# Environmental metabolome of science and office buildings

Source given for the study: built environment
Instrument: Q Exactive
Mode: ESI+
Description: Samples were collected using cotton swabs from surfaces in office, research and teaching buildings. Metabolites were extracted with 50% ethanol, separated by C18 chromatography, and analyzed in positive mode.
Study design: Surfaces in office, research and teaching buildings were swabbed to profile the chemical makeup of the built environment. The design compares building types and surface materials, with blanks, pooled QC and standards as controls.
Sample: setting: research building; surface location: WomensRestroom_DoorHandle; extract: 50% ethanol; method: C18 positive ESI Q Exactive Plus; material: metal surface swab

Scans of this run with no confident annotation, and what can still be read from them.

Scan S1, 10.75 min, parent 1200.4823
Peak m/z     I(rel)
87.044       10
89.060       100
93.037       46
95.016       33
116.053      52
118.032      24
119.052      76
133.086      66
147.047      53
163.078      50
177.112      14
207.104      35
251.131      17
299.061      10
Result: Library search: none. No confident formula. Fragments with one fitting formula: 89.060 C4H9O2+, 87.044 C4H7O2+. Often a marker: 89.060 (polyethylene glycol unit); isomers are possible.

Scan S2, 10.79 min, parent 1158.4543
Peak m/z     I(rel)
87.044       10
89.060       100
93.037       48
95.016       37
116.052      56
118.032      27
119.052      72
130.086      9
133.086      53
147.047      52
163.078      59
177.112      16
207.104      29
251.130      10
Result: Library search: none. No confident formula. Fragments with one fitting formula: 130.086 C6H12NO2+, 89.060 C4H9O2+, 87.044 C4H7O2+. Often a marker: 89.060 (polyethylene glycol unit); isomers are possible.

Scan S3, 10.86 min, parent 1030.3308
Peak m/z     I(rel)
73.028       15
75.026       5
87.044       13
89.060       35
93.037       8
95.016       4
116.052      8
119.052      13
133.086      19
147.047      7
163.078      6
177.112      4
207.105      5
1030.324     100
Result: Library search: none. No confident formula. Fragments with one fitting formula: 89.060 C4H9O2+, 87.044 C4H7O2+, 73.028 C3H5O2+. Often a marker: 89.060 (polyethylene glycol unit); isomers are possible.
